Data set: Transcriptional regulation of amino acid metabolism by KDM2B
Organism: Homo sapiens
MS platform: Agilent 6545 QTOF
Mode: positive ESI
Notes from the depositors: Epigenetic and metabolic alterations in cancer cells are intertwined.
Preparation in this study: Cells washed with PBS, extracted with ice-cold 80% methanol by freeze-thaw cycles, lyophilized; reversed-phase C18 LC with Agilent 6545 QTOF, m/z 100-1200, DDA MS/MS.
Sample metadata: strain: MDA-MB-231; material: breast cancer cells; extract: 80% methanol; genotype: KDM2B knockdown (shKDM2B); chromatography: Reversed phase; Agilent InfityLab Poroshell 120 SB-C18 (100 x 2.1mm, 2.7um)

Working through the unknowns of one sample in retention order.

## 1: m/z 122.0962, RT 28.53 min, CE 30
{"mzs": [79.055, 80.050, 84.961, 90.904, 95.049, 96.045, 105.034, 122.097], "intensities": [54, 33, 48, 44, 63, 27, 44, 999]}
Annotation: The ion is C8H12N+. A better scan would help confirm this.

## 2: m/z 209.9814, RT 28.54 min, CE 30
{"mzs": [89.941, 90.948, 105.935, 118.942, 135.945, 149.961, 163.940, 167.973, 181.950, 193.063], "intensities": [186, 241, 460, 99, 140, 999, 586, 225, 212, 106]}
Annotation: Likely inorganic or metal-containing ion. (p = 0.80)

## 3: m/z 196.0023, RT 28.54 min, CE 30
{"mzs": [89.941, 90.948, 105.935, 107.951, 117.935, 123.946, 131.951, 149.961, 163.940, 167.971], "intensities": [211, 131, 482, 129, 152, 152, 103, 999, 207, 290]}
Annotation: Likely inorganic or metal-containing ion. (p = 0.80)
